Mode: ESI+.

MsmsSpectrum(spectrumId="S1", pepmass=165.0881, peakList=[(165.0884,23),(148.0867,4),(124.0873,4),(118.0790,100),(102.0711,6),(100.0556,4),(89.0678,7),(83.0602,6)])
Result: Tentative composition C8H14NaO2+. Another ion of the same compound would help confirm this. Some main peaks are unassigned, so the spectrum may be mixed. Eluted at 628 s. Energy setting: 40.

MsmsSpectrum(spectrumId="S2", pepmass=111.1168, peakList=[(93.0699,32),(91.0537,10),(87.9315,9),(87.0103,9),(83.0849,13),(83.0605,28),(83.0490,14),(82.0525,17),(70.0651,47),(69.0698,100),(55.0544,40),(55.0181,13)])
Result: Precursor loses C3H6 to 69.0698, C4H8 to 55.0544. Fragments with one fitting formula: 83.0849 C6H11+, 69.0698 C5H9+, 55.0544 C4H7+. No formula scored well. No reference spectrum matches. The spectrum may be mixed. Eluted at 628 s. Energy setting: 40.

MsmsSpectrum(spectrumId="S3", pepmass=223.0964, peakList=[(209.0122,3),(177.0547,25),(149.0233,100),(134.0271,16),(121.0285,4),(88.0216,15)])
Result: Precursor loses C2H6O to 177.0547. [M+H]+ of C12H14O4, probably Diethyl phthalate, CCOC(=O)c1ccccc1C(=O)OCC. Likely class: Benzene and substituted derivatives. Eluted at 629 s. Energy setting: 40.
Chance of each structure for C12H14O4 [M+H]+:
Diethyl phthalate, CCOC(=O)c1ccccc1C(=O)OCC 0.78
none of these 0.22

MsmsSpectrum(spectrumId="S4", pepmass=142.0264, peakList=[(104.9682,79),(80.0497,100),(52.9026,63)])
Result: Tentative composition C4H9KNO2+. Another ion of the same compound would help confirm this. Eluted at 630 s. Energy setting: 40.

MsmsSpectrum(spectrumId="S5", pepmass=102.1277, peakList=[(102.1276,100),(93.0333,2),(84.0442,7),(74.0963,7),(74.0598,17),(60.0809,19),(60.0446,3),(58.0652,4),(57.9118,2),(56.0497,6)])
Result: Precursor loses C2H4 to 74.0963, C3H6 to 60.0809. The ion is C6H16N+. Eluted at 630 s. Energy setting: 40.

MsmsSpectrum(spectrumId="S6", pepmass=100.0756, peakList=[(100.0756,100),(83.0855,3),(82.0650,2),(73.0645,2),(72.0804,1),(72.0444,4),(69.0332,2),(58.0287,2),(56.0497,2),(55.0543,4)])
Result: Precursor loses H2O to 82.0650, HCN to 73.0645, C2H4 to 72.0444, CH3NO to 55.0543. C5H10NO+; most likely C5H9NO as [M+H]+. No structure assigned. Eluted at 631 s. Energy setting: 40.
Chance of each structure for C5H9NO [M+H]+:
Butyl isocyanate, CCCCN=C=O 0.08
4-ethylazetidin-2-one, CCC1CC(=O)N1 0.07
none of these 0.85

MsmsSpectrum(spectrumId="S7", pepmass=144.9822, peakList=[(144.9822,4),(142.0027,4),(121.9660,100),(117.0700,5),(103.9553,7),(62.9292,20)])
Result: Likely inorganic or metal-containing ion. Eluted at 632 s. Energy setting: 40.

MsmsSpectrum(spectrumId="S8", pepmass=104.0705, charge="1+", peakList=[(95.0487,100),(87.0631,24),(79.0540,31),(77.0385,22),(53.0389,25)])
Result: Tentative composition C4H10NO2+. Some main peaks are unassigned, so the spectrum may be mixed. Eluted at 632 s. Energy setting: 40.

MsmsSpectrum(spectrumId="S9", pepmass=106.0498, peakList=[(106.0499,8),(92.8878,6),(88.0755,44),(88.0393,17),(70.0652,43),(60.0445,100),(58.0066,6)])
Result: Precursor loses H2O to 88.0393, CH2O2 to 60.0445. [M+H]+ of C3H7NO3, probably SERINE, NC(CO)C(=O)O. Likely class: Carboxylic acids and derivatives. Eluted at 632 s. Energy setting: 40.
Chance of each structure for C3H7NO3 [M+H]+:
SERINE, NC(CO)C(=O)O 0.85
none of these 0.15

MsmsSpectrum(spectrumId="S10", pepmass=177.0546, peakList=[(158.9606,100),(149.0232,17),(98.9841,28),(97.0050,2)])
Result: The ion is C10H9O3+. Possibly formed in the source. Some main peaks are unassigned, so the spectrum may be mixed. The spectrum may be mixed. Eluted at 632 s. Energy setting: 40.

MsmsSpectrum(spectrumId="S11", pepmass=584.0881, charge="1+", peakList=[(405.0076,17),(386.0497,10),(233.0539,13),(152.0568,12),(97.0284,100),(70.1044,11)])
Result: Tentatively Uridine diphosphate glucose, O=c1nc(O)ccn1C1OC(COP(=O)(O)OP(=O)(O)OC2OC(CO)C(O)C(O)C2O)C(O)C1O or a related isomer (C15H24N2O17P2, [M+NH4]+). Likely class: Pyrimidine nucleotides. Eluted at 632 s. Energy setting: 40.
Chance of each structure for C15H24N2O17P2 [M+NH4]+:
Uridine diphosphate glucose, O=c1nc(O)ccn1C1OC(COP(=O)(O)OP(=O)(O)OC2OC(CO)C(O)C(O)C2O)C(O)C1O 0.53
O=c1ccn(C2OC(COP(=O)(O)OP(=O)(O)OC3OC(C(O)CO)C(O)C3O)C(O)C2O)c(=O)[nH]1 0.07
O=c1ccn(C2OC(COP(=O)(OC3OC(CO)C(O)C(O)C3O)OP(=O)(O)O)C(O)C2O)c(=O)[nH]1 0.04
none of these 0.36

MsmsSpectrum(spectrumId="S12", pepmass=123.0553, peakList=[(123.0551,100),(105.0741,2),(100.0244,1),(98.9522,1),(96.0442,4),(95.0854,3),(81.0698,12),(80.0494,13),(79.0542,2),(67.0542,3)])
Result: Precursor loses HCN to 96.0442, HNCO to 80.0494. [M+H]+ of C6H6N2O; best candidate, uncertain: Nicotinamide, NC(=O)c1cccnc1. Likely class: Pyridines and derivatives. Eluted at 633 s. Energy setting: 40.
Chance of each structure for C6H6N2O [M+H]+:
Nicotinamide, NC(=O)c1cccnc1 0.61
none of these 0.39

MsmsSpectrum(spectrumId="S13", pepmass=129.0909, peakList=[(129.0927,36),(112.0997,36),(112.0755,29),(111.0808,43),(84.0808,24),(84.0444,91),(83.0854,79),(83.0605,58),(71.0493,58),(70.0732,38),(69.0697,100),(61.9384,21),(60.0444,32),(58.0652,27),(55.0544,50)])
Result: Precursor loses H2O to 111.0808, CH2O2 to 83.0854, C2H4O2 to 69.0697. Fragments with one fitting formula: 111.0808 C7H11O+, 84.0444 C4H6NO+, 83.0854 C6H11+, 83.0605 C4H7N2+, 71.0493 C4H7O+, 69.0697 C5H9+, 60.0444 C2H6NO+, 55.0544 C4H7+. Possible markers: 84.0444 (glutamate or glutamine fragment). No formula scored well. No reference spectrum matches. The spectrum may be mixed. Eluted at 633 s. Energy setting: 40.

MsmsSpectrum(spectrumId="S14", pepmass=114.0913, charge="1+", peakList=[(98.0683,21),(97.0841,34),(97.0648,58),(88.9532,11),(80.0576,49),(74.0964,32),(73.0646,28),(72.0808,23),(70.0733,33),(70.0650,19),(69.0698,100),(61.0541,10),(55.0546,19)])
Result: Precursor loses NH3 to 97.0648, C2H2O to 72.0808, CH3NO to 69.0698. C6H12NO+; most likely C6H11NO as [M+H]+. No structure assigned. Eluted at 633 s. Energy setting: 40.

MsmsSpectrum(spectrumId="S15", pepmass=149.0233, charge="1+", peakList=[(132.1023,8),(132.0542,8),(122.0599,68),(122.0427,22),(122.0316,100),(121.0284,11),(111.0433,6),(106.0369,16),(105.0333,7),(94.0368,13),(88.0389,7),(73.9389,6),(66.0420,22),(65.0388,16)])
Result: Precursor loses CO to 121.0284. Tentative composition C8H5O3+. Some main peaks are unassigned, so the spectrum may be mixed. Eluted at 634 s. Energy setting: 40.

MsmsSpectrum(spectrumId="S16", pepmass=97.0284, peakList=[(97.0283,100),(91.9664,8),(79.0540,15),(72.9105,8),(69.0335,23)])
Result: Precursor loses CO to 69.0335. The ion is C5H5O2+. Possibly formed in the source. Eluted at 634 s. Energy setting: 40.

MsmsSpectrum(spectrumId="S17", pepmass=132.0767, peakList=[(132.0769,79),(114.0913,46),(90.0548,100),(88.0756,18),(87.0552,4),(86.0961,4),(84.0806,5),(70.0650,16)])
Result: [M+H]+ of C4H9N3O2, probably Creatine, CN(CC(=O)O)C(=N)N. Likely class: Carboxylic acids and derivatives. This scan alone may not settle the call. The spectrum may be mixed. Eluted at 634 s. Energy setting: 40.
Chance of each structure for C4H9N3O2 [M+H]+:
Creatine, CN(CC(=O)O)C(=N)N 0.79
none of these 0.21

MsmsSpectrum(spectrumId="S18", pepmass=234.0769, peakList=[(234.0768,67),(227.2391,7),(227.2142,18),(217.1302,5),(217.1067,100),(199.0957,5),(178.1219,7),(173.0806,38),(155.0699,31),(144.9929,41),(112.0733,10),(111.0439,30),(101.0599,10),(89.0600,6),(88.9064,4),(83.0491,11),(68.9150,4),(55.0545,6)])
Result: Tentative composition C7H17NNaO4S+. The spectrum may be mixed. Eluted at 635 s. Energy setting: 40.

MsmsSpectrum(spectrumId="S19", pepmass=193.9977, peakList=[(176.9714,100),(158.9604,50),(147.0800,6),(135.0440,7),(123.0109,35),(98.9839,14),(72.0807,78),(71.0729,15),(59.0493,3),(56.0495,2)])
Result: Precursor loses NH3 to 176.9714, H2O + NH3 to 158.9604. CH10NO6P2+; most likely CH6O6P2 as [M+NH4]+. No structure assigned. Likely class: Organic phosphonic acids and derivatives. The spectrum may be mixed. Eluted at 636 s. Energy setting: 40.
Chance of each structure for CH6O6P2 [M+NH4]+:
Medronic acid, O=P(O)(O)CP(=O)(O)O 0.47
none of these 0.53

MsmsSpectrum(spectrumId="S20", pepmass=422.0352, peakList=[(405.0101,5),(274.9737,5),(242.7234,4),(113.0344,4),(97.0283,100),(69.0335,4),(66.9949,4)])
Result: [M+NH4]+ of C9H14N2O12P2, probably Uridine 5'-diphosphate, O=c1ccn(C2OC(COP(=O)(O)OP(=O)(O)O)C(O)C2O)c(=O)[nH]1. Likely class: Pyrimidine nucleotides. Eluted at 636 s. Energy setting: 40.
Chance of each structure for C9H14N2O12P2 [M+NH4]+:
Uridine 5'-diphosphate, O=c1ccn(C2OC(COP(=O)(O)OP(=O)(O)O)C(O)C2O)c(=O)[nH]1 0.86
none of these 0.14

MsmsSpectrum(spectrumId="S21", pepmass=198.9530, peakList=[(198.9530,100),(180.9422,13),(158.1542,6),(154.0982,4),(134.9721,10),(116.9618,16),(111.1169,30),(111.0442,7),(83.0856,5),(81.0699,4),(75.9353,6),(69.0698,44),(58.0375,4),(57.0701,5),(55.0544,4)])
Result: Precursor loses H2O to 180.9422. The ion is CH6NaO6P2+. Eluted at 637 s. Energy setting: 40.

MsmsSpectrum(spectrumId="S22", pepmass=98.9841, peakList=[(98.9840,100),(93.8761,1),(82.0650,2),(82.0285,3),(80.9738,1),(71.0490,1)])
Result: Precursor loses H2O to 80.9738. The ion is H4O4P+. Possibly formed in the source. Eluted at 637 s. Energy setting: 40.

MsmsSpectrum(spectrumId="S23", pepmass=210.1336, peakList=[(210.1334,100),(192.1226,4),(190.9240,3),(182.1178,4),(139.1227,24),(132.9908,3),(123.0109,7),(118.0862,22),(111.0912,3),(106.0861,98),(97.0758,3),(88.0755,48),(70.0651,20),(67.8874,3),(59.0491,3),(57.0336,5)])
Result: [M+H]+ of C8H19NO5; probably bis-tris, OCCN(CCO)C(CO)(CO)CO or a near isomer. Likely class: Organonitrogen compounds. Eluted at 637 s. Energy setting: 40.
Chance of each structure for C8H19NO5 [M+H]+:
bis-tris, OCCN(CCO)C(CO)(CO)CO 0.43
none of these 0.57

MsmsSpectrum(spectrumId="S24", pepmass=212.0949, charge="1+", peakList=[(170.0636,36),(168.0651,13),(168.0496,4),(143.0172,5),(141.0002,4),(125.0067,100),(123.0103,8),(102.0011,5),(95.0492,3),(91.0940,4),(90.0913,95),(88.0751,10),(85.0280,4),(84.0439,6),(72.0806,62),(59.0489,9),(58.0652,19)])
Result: C7H18NO4S+; most likely C7H17NO4S as [M+H]+. No structure assigned. Likely class: Organic sulfonic acids and derivatives. Eluted at 637 s. Energy setting: 40.
Chance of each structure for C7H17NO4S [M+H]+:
C[N+](C)(CCO)CCCS(=O)(=O)[O-] 0.34
CCN(CCO)CCCS(=O)(=O)O (in silico) 0.04
none of these 0.62

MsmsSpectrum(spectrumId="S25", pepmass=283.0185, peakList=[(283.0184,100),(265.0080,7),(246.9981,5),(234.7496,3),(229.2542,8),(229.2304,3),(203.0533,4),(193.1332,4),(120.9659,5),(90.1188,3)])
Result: Precursor loses H2O to 265.0080, 2 H2O to 246.9981, HPO3 to 203.0533, C6H10O5 to 120.9659. The ion is C6H13NaO9P+. Eluted at 637 s. Energy setting: 40.

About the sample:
MS platform: Thermo Q Exactive HF-X Orbitrap
Method: data-dependent MS/MS, positive mode
Run type: pooled QC
This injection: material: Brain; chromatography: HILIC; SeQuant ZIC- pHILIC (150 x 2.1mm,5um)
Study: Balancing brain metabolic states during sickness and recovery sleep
